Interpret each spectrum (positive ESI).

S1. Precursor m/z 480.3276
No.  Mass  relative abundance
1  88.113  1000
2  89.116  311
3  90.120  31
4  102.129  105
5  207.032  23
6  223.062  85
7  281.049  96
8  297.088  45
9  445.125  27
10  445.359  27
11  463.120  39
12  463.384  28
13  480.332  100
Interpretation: By mass alone: 102.129 C6H16N+, 88.113 C5H14N+. Formula: undetermined. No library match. tR 908 s.

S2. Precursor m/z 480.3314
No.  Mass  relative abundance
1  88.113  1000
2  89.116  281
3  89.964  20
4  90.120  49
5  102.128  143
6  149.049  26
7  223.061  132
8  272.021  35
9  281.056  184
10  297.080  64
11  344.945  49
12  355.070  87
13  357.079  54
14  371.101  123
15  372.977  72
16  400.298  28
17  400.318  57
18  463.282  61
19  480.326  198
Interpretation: By mass alone: 102.128 C6H16N+, 88.113 C5H14N+. Tentative formulas, best first: C27H46NO6+, score 0.13. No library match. tR 684 s.

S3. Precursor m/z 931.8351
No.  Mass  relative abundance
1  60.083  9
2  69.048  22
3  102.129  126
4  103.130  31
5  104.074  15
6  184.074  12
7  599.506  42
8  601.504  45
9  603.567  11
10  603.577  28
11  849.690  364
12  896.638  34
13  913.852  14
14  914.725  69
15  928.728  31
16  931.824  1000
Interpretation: Best ion formula, uncertain: C58H111N2O6+. This ion alone may not settle the call. tR 602 s.

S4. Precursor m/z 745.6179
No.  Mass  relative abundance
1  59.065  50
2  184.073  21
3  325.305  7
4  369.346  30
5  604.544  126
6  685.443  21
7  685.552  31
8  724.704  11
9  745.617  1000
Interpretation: Probably SM 37:1;O2, C42H85N2O6P, as [M+H]+. Estimated probability 0.82. tR 568 s.
Assigned peaks: 184.073 C5H15NO4P+; 369.346 C22H45N2O2+; 604.544 C35H75NO4P+ loss of C7H11NO2; 685.552 C40H78O6P+ loss of C2H8N2; 745.617 C42H86N2O6P+ precursor

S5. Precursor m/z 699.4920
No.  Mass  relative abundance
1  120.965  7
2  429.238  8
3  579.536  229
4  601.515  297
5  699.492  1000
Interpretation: C37H73NaO8P+; most likely C37H73O8P as [M+Na]+. No structure assigned. Class: Glycerophospholipids. Estimated probability 0.80. tR 824 s.
Assigned peaks: 579.536 C35H72NaO4+ loss of C2HO4P; 601.515 C37H70NaO4+ loss of H3PO4; 699.492 C37H73NaO8P+ precursor

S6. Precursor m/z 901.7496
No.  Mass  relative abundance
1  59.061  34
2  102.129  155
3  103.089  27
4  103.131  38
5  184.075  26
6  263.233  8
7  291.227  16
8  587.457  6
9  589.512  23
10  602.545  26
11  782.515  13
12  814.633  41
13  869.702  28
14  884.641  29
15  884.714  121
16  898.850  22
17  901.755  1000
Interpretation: By mass alone: 102.129 C6H16N+, 59.061 C2H7N2+. Formula: undetermined. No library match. tR 584 s.

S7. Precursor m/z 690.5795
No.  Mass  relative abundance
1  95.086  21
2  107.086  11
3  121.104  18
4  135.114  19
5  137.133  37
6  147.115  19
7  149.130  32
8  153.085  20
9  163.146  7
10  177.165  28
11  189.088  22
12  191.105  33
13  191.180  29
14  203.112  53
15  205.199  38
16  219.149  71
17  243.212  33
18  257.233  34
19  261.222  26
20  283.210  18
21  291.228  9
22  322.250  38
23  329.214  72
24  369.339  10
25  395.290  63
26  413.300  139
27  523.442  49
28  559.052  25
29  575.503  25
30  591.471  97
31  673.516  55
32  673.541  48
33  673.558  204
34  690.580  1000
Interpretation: Neutral losses: NH3 to 673.558. By mass alone: 137.133 C10H17+, 107.086 C8H11+, 95.086 C7H11+. Formula: undetermined. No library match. tR 576 s.

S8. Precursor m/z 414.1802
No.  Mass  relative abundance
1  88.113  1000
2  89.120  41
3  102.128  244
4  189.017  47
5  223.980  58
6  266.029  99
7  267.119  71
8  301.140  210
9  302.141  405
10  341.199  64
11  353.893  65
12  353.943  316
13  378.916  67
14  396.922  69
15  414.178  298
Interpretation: By mass alone: 102.128 C6H16N+, 88.113 C5H14N+. Formula: undetermined. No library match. tR 978 s.

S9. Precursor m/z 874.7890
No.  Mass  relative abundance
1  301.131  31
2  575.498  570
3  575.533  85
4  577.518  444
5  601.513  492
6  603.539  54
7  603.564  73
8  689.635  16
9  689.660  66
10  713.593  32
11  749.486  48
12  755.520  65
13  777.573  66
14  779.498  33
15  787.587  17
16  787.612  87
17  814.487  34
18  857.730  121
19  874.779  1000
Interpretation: Composition C55H104NO6+; not identified further. A better scan would help confirm this. tR 941 s.

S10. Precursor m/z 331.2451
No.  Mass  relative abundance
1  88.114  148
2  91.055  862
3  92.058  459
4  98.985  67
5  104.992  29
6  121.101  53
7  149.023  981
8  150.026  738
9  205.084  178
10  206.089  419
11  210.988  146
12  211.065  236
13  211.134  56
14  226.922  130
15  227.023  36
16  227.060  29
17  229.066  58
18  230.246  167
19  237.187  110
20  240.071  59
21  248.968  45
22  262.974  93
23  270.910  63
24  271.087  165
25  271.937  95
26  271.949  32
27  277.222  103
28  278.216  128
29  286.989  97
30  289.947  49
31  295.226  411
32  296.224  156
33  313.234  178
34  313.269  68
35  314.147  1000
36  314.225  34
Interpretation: Neutral losses: 2 H2O to 295.226. By mass alone: 121.101 C9H13+, 91.055 C7H7+. Formula: undetermined. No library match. tR 814 s.

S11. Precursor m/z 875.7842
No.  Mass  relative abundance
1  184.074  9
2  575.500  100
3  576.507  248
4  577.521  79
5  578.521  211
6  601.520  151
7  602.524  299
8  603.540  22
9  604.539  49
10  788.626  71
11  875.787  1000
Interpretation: Best ion formula, uncertain: C55H104NO6+. tR 912 s.

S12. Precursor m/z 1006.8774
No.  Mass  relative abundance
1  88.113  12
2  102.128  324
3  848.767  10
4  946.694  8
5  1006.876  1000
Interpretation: Composition C65H116NO6+; not identified further. A better scan would help confirm this. Estimated probability 0.93. tR 621 s.
Assigned peaks: 102.128 C6H16N+; 1006.876 C65H116NO6+ precursor

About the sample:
Organism: Homo sapiens
Study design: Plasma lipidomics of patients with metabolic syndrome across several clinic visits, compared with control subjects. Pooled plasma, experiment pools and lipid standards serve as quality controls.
Run details: time: visit 1; material: plasma; clinical group: metabolic syndrome
Project: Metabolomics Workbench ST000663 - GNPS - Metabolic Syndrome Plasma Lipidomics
